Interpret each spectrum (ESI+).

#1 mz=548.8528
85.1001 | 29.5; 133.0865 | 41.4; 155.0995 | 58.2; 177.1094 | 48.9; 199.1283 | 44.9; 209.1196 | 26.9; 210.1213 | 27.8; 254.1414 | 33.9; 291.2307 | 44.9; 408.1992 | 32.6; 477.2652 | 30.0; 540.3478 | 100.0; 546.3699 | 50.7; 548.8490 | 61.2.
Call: Formula: undetermined. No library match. Eluted at 382 s.

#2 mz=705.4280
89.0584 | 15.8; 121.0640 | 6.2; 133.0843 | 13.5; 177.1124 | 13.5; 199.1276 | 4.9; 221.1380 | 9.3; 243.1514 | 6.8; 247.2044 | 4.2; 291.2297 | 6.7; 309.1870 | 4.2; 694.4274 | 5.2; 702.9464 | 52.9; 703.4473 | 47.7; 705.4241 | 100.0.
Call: Small ions: 121.0640 C8H9O+. Formula: undetermined. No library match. Eluted at 379 s.

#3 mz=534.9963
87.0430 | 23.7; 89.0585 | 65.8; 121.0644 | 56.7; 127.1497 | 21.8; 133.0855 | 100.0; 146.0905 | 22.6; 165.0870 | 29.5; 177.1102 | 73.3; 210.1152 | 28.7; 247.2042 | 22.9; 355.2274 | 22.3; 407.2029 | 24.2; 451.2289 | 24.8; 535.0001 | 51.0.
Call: Small ions: 133.0855 C6H13O3+, 121.0644 C8H9O+. Possible markers: 133.0855 (polyethylene glycol unit). Formula: undetermined. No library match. Eluted at 377 s.

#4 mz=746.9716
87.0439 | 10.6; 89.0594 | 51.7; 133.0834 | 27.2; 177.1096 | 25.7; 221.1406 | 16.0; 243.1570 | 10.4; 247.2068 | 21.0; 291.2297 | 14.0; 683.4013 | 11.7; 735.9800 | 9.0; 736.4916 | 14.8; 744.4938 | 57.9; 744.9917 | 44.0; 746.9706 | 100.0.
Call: Small ions: 89.0594 C4H9O2+, 87.0439 C4H7O2+. Possible markers: 89.0594 (polyethylene glycol unit). Formula: undetermined. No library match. Eluted at 378 s.

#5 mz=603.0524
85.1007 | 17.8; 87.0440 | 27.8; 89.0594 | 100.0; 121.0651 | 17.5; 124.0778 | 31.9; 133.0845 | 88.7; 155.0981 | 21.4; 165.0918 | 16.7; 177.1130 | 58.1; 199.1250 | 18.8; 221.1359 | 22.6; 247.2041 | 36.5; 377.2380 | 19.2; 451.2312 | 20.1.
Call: Small ions: 89.0594 C4H9O2+, 87.0440 C4H7O2+, 85.1007 C6H13+. Possible markers: 89.0594 (polyethylene glycol unit). Formula: undetermined. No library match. Eluted at 375 s.

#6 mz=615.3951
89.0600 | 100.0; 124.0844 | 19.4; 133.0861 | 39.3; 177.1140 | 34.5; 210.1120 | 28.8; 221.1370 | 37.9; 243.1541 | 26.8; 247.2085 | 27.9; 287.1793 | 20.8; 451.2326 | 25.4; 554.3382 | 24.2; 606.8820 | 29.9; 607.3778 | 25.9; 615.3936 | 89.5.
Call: Ion formula probably C29H59O13+. This scan alone may not settle the call. Eluted at 381 s.

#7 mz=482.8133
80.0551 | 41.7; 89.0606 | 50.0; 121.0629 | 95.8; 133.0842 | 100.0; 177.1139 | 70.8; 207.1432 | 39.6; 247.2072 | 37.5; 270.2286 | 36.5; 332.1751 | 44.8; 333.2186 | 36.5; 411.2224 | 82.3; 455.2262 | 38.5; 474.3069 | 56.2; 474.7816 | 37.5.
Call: Formula: undetermined. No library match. Eluted at 385 s.

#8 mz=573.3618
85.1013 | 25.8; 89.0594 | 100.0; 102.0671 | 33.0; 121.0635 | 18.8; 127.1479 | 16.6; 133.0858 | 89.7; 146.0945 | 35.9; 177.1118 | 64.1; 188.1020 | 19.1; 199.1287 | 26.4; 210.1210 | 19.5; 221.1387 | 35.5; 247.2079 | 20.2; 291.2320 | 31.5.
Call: C30H53O10+; most likely C30H52O10 as [M+H]+. No structure assigned. Estimated probability 0.81. Eluted at 376 s.
Annotated peaks: 291.2320 = C19H31O2+; 221.1387 = C10H21O5+; 177.1118 = C8H17O4+; 133.0858 = C6H13O3+; 127.1479 = C9H19+; 89.0594 = C4H9O2+; 85.1013 = C6H13+

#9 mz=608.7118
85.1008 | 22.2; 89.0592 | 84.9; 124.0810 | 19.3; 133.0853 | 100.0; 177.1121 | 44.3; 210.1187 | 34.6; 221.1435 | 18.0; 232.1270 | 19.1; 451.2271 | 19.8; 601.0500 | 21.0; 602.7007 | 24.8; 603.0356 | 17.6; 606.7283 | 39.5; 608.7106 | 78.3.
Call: Small ions: 133.0853 C6H13O3+, 89.0592 C4H9O2+, 85.1008 C6H13+. Possible markers: 133.0853 (polyethylene glycol unit), 89.0592 (polyethylene glycol unit). Formula: undetermined. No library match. Eluted at 374 s.

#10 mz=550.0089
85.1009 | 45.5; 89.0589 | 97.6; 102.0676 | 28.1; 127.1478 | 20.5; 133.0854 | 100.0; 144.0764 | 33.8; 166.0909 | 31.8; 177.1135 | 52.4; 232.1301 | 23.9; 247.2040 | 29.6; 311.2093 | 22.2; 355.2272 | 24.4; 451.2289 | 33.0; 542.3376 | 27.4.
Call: Small ions: 144.0764 C5H10N3O2+, 133.0854 C6H13O3+, 127.1478 C9H19+, 85.1009 C6H13+. Possible markers: 133.0854 (polyethylene glycol unit). Formula: undetermined. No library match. Eluted at 376 s.

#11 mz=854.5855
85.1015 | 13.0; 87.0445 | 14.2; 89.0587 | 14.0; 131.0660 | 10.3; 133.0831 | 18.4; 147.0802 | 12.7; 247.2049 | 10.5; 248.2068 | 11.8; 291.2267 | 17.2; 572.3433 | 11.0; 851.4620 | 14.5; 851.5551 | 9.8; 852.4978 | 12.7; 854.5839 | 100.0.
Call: Ion formula probably C43H84NO15+. This scan alone may not settle the call. Eluted at 385 s.

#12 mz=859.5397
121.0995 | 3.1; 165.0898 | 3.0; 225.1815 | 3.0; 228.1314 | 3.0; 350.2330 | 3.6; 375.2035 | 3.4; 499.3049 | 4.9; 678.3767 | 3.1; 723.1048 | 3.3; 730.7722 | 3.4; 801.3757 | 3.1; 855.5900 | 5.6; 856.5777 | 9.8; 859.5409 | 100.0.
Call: Ion formula probably C43H80NaO15+. This scan alone may not settle the call. Eluted at 386 s.

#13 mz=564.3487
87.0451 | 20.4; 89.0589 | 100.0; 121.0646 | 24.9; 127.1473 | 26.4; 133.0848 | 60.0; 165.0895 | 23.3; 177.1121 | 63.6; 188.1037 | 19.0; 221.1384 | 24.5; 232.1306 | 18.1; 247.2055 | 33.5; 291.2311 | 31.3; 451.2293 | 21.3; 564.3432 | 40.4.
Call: Small ions: 121.0646 C8H9O+. Formula: undetermined. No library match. Eluted at 376 s.

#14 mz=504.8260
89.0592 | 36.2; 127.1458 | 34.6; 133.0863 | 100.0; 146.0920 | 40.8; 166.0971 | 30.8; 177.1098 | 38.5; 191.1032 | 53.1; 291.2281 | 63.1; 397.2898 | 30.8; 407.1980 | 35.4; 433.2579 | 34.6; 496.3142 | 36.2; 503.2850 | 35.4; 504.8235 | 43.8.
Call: Small ions: 166.0971 C8H12N3O+, 146.0920 C5H12N3O2+, 89.0592 C4H9O2+. Possible markers: 89.0592 (polyethylene glycol unit). Formula: undetermined. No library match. Eluted at 384 s.

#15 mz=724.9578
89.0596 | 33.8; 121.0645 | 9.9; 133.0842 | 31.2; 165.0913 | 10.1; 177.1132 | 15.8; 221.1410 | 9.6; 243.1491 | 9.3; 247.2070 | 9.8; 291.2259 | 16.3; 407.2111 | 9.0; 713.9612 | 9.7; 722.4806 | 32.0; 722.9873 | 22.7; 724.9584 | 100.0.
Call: Small ions: 121.0645 C8H9O+, 89.0596 C4H9O2+. Possible markers: 89.0596 (polyethylene glycol unit). Formula: undetermined. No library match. Eluted at 379 s.

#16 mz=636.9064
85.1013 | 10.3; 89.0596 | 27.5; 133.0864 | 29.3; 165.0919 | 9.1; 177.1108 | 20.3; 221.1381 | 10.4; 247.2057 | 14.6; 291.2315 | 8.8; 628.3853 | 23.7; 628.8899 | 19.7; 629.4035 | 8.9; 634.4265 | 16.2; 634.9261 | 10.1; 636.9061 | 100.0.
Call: Small ions: 89.0596 C4H9O2+, 85.1013 C6H13+. Possible markers: 89.0596 (polyethylene glycol unit). Formula: undetermined. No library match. Eluted at 381 s.

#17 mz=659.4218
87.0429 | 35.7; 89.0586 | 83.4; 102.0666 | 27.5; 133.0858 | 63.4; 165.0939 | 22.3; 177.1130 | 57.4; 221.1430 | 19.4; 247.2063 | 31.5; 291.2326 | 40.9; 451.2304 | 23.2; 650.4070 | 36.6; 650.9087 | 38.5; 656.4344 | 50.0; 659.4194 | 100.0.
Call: Small ions: 133.0858 C6H13O3+. Possible markers: 133.0858 (polyethylene glycol unit). Formula: undetermined. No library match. Eluted at 380 s.

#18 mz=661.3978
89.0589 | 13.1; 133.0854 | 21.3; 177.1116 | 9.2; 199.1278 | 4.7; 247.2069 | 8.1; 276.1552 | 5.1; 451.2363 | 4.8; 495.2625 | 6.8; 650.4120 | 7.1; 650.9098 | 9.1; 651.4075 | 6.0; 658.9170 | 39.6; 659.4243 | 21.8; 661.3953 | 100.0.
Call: Ion formula probably C30H61O15+. Eluted at 381 s.

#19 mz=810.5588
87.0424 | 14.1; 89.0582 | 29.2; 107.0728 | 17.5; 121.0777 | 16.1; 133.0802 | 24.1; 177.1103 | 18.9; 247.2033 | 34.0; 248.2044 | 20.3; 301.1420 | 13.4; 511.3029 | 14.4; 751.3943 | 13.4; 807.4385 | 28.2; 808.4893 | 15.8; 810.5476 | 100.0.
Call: Ion formula probably C41H80NO14+. This scan alone may not settle the call. Much of the strong signal is not assigned to this ion. Eluted at 386 s.

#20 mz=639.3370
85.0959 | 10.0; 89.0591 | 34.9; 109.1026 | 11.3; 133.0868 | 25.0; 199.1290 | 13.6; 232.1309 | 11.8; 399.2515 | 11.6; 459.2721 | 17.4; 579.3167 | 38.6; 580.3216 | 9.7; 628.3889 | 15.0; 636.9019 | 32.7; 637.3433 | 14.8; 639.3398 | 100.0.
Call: Precursor loses C6H12O6 to 459.2721. Small ions: 89.0591 C4H9O2+. Possible markers: 89.0591 (polyethylene glycol unit). Formula: undetermined. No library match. Eluted at 384 s.

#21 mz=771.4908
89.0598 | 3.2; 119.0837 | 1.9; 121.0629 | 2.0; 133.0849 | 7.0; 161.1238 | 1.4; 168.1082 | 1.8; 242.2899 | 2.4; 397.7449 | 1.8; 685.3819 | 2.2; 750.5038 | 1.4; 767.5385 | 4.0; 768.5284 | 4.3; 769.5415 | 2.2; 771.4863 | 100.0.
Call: Small ions: 89.0598 C4H9O2+. Possible markers: 89.0598 (polyethylene glycol unit). Formula: undetermined. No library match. Eluted at 387 s.

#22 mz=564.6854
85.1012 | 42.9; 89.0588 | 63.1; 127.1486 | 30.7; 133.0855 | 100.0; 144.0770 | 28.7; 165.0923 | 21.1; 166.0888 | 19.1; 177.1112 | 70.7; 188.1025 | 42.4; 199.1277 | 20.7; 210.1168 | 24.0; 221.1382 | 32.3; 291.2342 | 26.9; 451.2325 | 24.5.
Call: Small ions: 133.0855 C6H13O3+, 85.1012 C6H13+. Possible markers: 133.0855 (polyethylene glycol unit). Formula: undetermined. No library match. Eluted at 376 s.

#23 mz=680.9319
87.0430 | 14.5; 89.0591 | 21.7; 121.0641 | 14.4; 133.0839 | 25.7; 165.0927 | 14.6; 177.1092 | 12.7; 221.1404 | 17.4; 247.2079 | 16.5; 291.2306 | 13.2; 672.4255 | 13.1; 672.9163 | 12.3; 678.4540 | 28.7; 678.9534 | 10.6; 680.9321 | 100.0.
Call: Small ions: 121.0641 C8H9O+, 89.0591 C4H9O2+. Possible markers: 89.0591 (polyethylene glycol unit). Formula: undetermined. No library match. Eluted at 379 s.

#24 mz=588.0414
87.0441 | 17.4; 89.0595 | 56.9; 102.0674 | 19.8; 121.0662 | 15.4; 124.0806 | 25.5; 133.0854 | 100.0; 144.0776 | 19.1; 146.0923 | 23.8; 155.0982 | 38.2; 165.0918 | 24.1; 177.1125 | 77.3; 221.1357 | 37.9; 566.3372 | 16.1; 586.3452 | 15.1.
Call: Small ions: 146.0923 C5H12N3O2+, 133.0854 C6H13O3+, 89.0595 C4H9O2+, 87.0441 C4H7O2+. Possible markers: 133.0854 (polyethylene glycol unit), 89.0595 (polyethylene glycol unit). Formula: undetermined. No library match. Eluted at 375 s.

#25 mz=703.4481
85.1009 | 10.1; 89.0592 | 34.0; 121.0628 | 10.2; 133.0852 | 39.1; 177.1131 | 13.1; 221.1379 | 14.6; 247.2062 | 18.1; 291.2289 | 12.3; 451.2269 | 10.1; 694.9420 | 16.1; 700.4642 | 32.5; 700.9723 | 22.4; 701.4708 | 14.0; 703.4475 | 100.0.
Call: Small ions: 133.0852 C6H13O3+, 89.0592 C4H9O2+, 85.1009 C6H13+. Possible markers: 133.0852 (polyethylene glycol unit), 89.0592 (polyethylene glycol unit). Formula: undetermined. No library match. Eluted at 379 s.

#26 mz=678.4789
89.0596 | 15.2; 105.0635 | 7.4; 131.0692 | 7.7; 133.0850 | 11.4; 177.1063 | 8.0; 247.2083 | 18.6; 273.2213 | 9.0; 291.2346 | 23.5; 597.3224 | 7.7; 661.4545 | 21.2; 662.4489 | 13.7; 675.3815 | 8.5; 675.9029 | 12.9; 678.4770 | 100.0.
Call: C35H68NO11+; most likely C35H64O11 as [M+NH4]+. No structure assigned. Eluted at 387 s.

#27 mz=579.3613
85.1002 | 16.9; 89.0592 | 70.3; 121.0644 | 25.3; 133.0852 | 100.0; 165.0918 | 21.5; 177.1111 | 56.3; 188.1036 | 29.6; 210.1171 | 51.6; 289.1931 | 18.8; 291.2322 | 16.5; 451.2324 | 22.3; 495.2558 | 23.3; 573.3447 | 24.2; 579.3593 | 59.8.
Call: Small ions: 133.0852 C6H13O3+, 121.0644 C8H9O+, 89.0592 C4H9O2+. Possible markers: 133.0852 (polyethylene glycol unit), 89.0592 (polyethylene glycol unit). Formula: undetermined. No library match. Eluted at 375 s.

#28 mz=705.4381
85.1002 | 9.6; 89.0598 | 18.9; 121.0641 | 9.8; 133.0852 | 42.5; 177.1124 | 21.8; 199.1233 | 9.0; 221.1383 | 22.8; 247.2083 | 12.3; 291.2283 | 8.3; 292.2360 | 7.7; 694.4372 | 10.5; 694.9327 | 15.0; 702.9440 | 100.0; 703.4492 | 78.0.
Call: Small ions: 133.0852 C6H13O3+, 121.0641 C8H9O+, 89.0598 C4H9O2+. Possible markers: 133.0852 (polyethylene glycol unit), 89.0598 (polyethylene glycol unit). Formula: undetermined. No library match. Eluted at 378 s.

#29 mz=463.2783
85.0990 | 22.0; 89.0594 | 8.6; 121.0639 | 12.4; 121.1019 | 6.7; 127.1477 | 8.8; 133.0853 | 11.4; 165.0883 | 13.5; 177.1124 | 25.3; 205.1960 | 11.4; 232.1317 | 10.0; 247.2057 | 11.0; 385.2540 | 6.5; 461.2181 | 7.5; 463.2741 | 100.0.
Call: Small ions: 133.0853 C6H13O3+, 127.1477 C9H19+, 89.0594 C4H9O2+. Possible markers: 133.0853 (polyethylene glycol unit), 89.0594 (polyethylene glycol unit). Formula: undetermined. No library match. Eluted at 384 s.

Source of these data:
Organism or sample type: Homo sapiens
MS platform: maXis
Study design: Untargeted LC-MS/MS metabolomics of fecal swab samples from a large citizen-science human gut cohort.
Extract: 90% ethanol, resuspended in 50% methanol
Clinical group: unhealthy (not otherwise specified)
Material: feces
Dataset: AmericanGut3K dataset
